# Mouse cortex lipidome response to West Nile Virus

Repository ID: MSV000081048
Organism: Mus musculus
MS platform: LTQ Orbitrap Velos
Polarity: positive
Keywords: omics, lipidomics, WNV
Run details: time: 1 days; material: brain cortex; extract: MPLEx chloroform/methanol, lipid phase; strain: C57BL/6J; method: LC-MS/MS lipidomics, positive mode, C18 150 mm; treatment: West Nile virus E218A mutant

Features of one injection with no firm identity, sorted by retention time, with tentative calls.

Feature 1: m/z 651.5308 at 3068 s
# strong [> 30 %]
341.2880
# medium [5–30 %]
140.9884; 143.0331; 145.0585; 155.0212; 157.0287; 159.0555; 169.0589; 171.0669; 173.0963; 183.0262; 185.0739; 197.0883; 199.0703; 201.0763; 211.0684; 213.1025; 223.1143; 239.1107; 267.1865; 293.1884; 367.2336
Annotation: The ion is C43H71O4+. A better scan would help confirm this. Some main peaks are unassigned, so the spectrum may be mixed.

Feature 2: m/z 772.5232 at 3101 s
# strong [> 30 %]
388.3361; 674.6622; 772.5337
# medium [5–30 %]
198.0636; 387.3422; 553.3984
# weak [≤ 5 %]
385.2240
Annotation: The ion is C45H75NO7P+. A better scan would help confirm this.

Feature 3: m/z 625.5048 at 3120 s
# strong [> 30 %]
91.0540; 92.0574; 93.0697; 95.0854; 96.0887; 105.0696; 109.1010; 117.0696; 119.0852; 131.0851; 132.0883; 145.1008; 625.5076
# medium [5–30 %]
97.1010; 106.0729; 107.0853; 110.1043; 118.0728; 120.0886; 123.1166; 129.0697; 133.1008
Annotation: By mass alone: 145.1008 C11H13+, 133.1008 C10H13+, 131.0851 C10H11+, 129.0697 C10H9+, 123.1166 C9H15+, 119.0852 C9H11+, 117.0696 C9H9+, 109.1010 C8H13+, 107.0853 C8H11+, 105.0696 C8H9+, 97.1010 C7H13+, 95.0854 C7H11+, 93.0697 C7H9+, 91.0540 C7H7+.
